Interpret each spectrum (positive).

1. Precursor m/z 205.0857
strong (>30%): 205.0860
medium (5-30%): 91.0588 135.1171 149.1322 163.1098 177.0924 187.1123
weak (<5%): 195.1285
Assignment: Composition C12H13O3+; not identified further. This scan alone may not settle the call. Observed at 16.8 min.

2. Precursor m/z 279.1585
strong (>30%): 149.0232 [C8H5O3+ (loss of C8H18O)]
weak (<5%): 207.8540
Assignment: C16H23O4+; most likely C16H22O4 as [M+H]+. No structure assigned. (p = 0.85). Observed at 16.9 min.
Chance of each structure for C16H22O4 [M+H]+: 26% Dibutyl phthalate, CCCCOC(=O)c1ccccc1C(=O)OCCCC; 6% Diisobutyl phthalate, CC(C)COC(=O)c1ccccc1C(=O)OCC(C)C; 6% Octyl hydrogen phthalate, CCCCCCCCOC(=O)c1ccccc1C(=O)O; 62% something else

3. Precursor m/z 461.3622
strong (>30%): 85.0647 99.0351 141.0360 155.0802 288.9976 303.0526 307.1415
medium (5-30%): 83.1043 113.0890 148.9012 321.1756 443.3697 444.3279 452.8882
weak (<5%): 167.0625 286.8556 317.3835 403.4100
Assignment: Best ion formula, uncertain: C29H49O4+. This scan alone may not settle the call. Much of the strong signal is not assigned to this ion. Observed at 16.5 min.

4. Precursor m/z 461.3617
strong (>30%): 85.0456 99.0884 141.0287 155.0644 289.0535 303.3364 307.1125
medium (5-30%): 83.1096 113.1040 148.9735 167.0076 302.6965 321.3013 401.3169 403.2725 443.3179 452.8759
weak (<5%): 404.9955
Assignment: Best ion formula, uncertain: C29H49O4+. This scan alone may not settle the call. Much of the strong signal is not assigned to this ion. Observed at 17.0 min.

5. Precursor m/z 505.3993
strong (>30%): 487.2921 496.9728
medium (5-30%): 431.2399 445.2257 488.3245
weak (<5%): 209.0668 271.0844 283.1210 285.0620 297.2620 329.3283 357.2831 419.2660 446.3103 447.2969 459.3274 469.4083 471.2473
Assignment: Best ion formula, uncertain: C30H53N2O4+. This scan alone may not settle the call. Much of the strong signal is not assigned to this ion. Observed at 16.9 min.

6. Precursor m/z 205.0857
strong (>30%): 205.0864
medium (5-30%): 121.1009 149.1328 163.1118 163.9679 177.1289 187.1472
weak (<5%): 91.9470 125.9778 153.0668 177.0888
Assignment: Best ion formula, uncertain: C12H13O3+. This scan alone may not settle the call. Observed at 17.2 min.

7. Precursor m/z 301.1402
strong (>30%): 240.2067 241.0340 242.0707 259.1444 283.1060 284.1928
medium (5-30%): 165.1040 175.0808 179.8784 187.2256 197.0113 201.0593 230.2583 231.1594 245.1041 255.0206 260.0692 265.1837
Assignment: Composition C16H22NaO4+; not identified further. Another ion of the same compound would help confirm this. Much of the strong signal is not assigned to this ion. Observed at 17.2 min.

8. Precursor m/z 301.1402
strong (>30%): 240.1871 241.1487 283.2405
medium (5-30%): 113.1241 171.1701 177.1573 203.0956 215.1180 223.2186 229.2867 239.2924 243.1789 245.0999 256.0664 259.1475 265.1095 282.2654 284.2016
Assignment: Composition C16H22NaO4+; not identified further. Another ion of the same compound would help confirm this. Much of the strong signal is not assigned to this ion. Observed at 16.8 min.

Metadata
MS platform: LTQ Velos ETD
Run type: blank
Method: LC-MS/MS lipidomics positive mode
Study: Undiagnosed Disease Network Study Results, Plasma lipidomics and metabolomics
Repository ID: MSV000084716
